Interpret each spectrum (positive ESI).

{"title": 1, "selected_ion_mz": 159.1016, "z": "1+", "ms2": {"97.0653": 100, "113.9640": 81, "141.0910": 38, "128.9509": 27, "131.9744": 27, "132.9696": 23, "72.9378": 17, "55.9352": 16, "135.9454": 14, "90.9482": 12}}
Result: Ion C8H15O3+, likely [M+H]+ of C8H14O3; structure open. Much of the strong signal is not assigned to this ion. Eluted at 1.2 min.

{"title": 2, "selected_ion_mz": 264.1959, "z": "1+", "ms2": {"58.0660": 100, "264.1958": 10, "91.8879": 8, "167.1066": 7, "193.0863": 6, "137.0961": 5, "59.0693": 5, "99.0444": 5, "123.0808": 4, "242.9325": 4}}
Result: Ion C16H26NO2+, likely [M+H]+ of C16H25NO2; structure open. Eluted at 2.7 min.
Chance of each structure for C16H25NO2 [M+H]+: Tramadol, COc1cccc(C2(O)CCCCC2CN(C)C)c1, p=21%; Desvenlafaxine, CN(C)CC(c1ccc(O)cc1)C1(O)CCCCC1, p=16%; none of these, p=63%
Assigned peaks: 58.0660 = C3H8N+; 99.0444 = C5H7O2+ loss of C11H19N; 137.0961 = C9H13O+ loss of C7H13NO; 167.1066 = C10H15O2+ loss of C6H11N; 264.1958 = C16H26NO2+ (precursor)

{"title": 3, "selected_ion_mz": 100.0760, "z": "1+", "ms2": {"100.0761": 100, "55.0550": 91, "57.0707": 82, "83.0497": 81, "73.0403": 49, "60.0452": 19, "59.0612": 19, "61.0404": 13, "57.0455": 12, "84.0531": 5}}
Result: Ion C5H10NO+, likely [M+H]+ of C5H9NO; structure open. Eluted at 3.2 min.
Chance of each structure for C5H9NO [M+H]+: 2-methylbut-2-enamide, CC=C(C)C(N)=O, p=18%; none of these, p=82%
Assigned peaks: 55.0550 = C4H7+ loss of CH3NO; 57.0707 = C4H9+ loss of HNCO; 60.0452 = C2H6NO+ loss of C3H4; 83.0497 = C5H7O+ loss of NH3; 100.0761 = C5H10NO+ (precursor)

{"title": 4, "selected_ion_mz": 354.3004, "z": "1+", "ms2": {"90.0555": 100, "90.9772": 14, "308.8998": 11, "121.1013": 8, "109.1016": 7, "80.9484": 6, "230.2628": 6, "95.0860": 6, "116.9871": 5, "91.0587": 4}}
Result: Ion C21H40NO3+, likely [M+H]+ of C21H39NO3; structure open. Eluted at 6.6 min.
Assigned peaks: 90.0555 = C3H8NO2+; 95.0860 = C7H11+; 109.1016 = C8H13+; 121.1013 = C9H13+

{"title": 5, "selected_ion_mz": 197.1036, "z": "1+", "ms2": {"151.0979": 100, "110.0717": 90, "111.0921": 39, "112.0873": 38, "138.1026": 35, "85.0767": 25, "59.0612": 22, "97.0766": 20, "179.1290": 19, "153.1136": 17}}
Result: Tentative composition C8H13N4O2+. Eluted at 8.1 min.
Assigned peaks: 59.0612 = C2H7N2+ loss of C6H6N2O2; 85.0767 = C4H9N2+ loss of C4H4N2O2; 97.0766 = C5H9N2+ loss of C3H4N2O2; 110.0717 = C5H8N3+ loss of C3H5NO2; 111.0921 = C6H11N2+ loss of C2H2N2O2; 112.0873 = C5H10N3+ loss of C3H3NO2; 138.1026 = C7H12N3+ loss of CHNO2; 151.0979 = C7H11N4+ loss of CH2O2; 153.1136 = C7H13N4+ loss of CO2

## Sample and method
Study organism: Homo sapiens
Acquired on: Q Exactive
Study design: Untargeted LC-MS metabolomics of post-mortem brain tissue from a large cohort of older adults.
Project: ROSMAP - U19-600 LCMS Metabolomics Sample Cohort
